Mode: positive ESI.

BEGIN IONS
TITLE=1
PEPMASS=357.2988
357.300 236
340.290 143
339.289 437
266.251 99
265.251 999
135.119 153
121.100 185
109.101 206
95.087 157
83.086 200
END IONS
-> Ion formula C21H41O4+; adduct and structure open. tR 493 s.
Peak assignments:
  83.086 C6H11+
  109.101 C8H13+
  121.100 C9H13+
  265.251 C18H33O+
  339.289 C21H39O3+
  357.300 C21H41O4+ precursor

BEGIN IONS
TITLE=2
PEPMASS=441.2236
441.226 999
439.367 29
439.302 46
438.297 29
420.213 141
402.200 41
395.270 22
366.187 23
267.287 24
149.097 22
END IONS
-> Best ion formula, uncertain: C24H34NaO6+. tR 484 s.

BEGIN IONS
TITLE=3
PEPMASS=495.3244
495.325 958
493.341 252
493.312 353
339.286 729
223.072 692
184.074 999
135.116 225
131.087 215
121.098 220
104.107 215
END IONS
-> Fragments with one fitting formula: 135.116 C10H15+, 104.107 C5H14NO+. No formula scored well. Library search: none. tR 473 s.

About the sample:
Organism or sample type: Mus musculus
Instrument: maXis
Preparation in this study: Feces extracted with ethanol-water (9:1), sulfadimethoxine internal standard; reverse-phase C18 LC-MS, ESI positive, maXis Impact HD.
This injection: health: NASH, obesity; antibiotics: none; treatment: high-fat diet; strain: C57Bl/6; method: reverse phase C18, ESI positive, maXis Impact HD; material: feces; time: 6 months; extract: ethanol-water (9:1); genotype: wild type
Project: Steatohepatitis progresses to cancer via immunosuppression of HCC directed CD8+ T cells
